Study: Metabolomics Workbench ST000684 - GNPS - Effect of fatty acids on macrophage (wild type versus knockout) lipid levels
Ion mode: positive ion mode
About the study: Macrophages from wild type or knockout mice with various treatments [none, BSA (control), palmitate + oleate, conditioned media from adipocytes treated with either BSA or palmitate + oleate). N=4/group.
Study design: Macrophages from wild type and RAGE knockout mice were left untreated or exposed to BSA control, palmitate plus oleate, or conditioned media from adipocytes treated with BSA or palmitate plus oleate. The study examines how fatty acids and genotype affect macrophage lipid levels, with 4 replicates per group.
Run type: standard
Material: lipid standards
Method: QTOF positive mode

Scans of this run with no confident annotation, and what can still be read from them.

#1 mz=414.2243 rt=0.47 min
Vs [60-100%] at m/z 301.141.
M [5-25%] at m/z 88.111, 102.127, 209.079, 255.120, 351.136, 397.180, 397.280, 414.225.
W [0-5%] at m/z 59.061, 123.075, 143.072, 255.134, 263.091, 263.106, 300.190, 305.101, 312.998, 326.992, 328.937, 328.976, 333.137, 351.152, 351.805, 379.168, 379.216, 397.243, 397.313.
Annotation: By mass alone: 102.127 C6H16N+, 88.111 C5H14N+.

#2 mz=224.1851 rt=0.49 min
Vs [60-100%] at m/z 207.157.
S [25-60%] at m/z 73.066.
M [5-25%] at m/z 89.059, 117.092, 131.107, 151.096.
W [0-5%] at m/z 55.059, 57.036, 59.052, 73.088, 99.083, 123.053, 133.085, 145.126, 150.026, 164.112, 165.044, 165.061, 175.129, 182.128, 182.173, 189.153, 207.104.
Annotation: Best ion formula, uncertain: C10H26NO4+. This spectrum alone may not be enough to confirm it.

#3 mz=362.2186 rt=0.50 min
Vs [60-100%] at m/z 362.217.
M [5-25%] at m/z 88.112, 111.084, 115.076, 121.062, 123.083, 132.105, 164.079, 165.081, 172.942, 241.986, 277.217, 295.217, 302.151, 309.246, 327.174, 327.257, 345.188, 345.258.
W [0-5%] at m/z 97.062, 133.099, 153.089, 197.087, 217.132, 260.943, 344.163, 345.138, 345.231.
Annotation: By mass alone: 88.112 C5H14N+.

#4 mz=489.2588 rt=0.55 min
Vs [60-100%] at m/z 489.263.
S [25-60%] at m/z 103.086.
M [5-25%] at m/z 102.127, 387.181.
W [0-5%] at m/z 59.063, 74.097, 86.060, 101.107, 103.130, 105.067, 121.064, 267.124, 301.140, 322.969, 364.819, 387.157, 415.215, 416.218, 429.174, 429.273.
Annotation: By mass alone: 103.086 C4H11N2O+, 102.127 C6H16N+, 74.097 C4H12N+. Ranked ion formulas (unconfirmed): C26H37N2O7+ 0.22.

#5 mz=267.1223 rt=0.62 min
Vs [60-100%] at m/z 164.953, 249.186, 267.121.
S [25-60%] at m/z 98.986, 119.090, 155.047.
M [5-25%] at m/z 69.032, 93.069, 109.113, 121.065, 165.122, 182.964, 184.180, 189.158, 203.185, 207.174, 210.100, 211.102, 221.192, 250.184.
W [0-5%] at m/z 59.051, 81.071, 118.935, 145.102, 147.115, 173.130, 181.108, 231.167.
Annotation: Mass differences fit C6H10O4 to 121.065. By mass alone: 165.122 C6H17N2O3+.

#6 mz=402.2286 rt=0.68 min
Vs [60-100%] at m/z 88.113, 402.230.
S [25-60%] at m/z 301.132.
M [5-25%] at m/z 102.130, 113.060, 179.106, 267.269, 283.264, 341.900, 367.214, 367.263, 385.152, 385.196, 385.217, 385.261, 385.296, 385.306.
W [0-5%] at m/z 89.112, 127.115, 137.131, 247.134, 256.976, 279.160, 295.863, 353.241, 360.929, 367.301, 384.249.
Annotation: By mass alone: 113.060 C6H9O2+, 88.113 C5H14N+. Ranked ion formulas (unconfirmed): C23H32NO5+ 0.22.

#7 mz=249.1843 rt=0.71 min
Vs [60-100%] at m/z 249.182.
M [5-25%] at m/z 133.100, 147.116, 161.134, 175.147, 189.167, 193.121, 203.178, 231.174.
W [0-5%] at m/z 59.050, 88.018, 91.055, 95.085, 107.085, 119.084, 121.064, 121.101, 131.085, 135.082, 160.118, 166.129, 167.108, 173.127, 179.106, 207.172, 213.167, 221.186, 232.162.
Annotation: Mass differences fit H2O to 231.174, CH2O2 to 203.178, C4H8 to 193.121. By mass alone: 147.116 C11H15+, 133.100 C10H13+, 107.085 C8H11+. Ranked ion formulas (unconfirmed): C16H25O2+ 0.94.

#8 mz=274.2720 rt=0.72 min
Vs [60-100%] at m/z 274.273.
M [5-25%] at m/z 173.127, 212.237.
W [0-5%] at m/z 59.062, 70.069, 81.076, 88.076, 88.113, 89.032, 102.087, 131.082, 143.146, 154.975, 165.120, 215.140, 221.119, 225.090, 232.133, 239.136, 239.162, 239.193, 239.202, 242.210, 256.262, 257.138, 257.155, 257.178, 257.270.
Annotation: Mass differences fit H2O to 256.262. Best ion formula, uncertain: C16H36NO2+. A better scan would help confirm this.

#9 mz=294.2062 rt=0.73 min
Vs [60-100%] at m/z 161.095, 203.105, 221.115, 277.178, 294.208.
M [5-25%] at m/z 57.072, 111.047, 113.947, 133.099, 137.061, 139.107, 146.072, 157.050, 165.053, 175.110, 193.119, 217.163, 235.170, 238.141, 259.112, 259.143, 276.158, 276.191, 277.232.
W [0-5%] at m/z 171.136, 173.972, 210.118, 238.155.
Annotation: Mass differences fit NH3 to 277.178. Best ion formula, uncertain: C17H28NO3+. A better scan would help confirm this.

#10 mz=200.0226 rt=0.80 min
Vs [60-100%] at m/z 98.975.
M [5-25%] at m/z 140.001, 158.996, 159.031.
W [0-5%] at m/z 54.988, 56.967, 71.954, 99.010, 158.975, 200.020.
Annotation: Probably not a sample metabolite as such: calcium adduct ion, CaC6H10NO4+.

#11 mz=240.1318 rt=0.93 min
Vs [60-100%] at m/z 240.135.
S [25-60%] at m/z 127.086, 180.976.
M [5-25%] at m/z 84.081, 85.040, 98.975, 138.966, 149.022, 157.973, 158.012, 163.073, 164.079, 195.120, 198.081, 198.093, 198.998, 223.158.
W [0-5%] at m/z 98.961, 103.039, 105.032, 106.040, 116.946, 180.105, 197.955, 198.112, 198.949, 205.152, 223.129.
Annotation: By mass alone: 103.039 C4H7O3+, 85.040 C3H5N2O+, 84.081 C5H10N+.

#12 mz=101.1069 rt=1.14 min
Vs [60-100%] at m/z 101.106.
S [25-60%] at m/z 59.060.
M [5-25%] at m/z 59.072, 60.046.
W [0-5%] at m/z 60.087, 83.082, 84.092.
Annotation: Mass differences fit C3H6 to 59.060. Best ion formula, uncertain: C5H13N2+. This spectrum alone may not be enough to confirm it.

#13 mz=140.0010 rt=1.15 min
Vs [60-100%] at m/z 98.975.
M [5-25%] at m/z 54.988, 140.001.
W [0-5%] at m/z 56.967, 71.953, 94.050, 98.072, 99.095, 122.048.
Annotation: Likely inorganic or metal-containing ion.

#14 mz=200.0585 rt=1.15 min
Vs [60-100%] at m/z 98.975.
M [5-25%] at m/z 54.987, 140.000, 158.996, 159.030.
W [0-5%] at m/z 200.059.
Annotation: Probably not a sample metabolite as such: calcium adduct ion, CaC7H14NO3+.

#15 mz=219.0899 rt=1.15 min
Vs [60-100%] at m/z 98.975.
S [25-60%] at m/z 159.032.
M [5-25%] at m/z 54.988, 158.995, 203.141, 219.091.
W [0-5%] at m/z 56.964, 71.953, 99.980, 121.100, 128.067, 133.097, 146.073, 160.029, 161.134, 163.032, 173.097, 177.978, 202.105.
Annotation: Likely metal adduct ion.

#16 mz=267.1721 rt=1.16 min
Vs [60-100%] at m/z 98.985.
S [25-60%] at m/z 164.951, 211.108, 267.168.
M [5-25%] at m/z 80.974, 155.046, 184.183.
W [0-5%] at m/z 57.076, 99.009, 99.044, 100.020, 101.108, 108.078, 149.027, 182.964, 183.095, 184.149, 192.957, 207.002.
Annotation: Mass differences fit C4H8 to 211.108. Ranked ion formulas (unconfirmed): C12H28O4P+ 0.54. Top candidate: [M+H]+ of C12H27O4P. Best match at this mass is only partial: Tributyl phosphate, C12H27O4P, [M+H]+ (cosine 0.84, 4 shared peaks).

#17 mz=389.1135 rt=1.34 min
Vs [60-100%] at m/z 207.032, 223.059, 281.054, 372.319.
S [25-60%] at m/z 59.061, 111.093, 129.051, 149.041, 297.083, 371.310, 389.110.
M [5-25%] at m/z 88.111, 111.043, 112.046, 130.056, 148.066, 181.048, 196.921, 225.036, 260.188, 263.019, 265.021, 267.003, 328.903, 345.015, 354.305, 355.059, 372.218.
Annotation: Likely siloxane background ion. A better scan would help confirm this.

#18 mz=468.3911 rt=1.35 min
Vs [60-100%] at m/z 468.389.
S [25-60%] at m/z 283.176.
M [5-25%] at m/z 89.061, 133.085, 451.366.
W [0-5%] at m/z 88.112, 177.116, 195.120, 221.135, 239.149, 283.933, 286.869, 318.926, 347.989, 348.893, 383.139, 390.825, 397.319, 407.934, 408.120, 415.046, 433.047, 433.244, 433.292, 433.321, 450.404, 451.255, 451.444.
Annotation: Mass differences fit NH3 to 451.366. Ion C24H54NO7+, likely [M+NH4]+ of C24H50O7; structure open. Class: Organooxygen compounds. A better scan would help confirm this.
Chance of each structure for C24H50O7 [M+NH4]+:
  Hexaethylene glycol monododecyl ether, CCCCCCCCCCCCOCCOCCOCCOCCOCCOCCO 0.28
  CCCCCCCCCCC(C)OCCOCCOCCOCCOCCOCCO (in silico) 0.06
  none of these 0.66

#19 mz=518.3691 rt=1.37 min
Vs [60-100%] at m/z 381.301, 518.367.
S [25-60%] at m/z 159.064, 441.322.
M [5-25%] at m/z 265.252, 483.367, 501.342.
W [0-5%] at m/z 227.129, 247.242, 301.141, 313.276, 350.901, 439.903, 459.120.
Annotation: Mass differences fit NH3 to 501.342. [M+NH4]+ of C27H48O8; a weak lead is 2,3-diacetyloxypropyl 12-acetyloxyoctadecanoate, CCCCCCC(CCCCCCCCCCC(=O)OCC(COC(C)=O)OC(C)=O)OC(C)=O or something close to it.
Chance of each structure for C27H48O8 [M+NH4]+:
  2,3-diacetyloxypropyl 12-acetyloxyoctadecanoate, CCCCCCC(CCCCCCCCCCC(=O)OCC(COC(C)=O)OC(C)=O)OC(C)=O 0.39
  1,3-diacetyloxypropan-2-yl 12-acetyloxyoctadecanoate, CCCCCCC(CCCCCCCCCCC(=O)OC(COC(C)=O)COC(C)=O)OC(C)=O 0.07
  2,3-diacetyloxypropyl 10-acetyloxyoctadecanoate, CCCCCCCCC(CCCCCCCCC(=O)OCC(COC(C)=O)OC(C)=O)OC(C)=O 0.04
  none of these 0.50
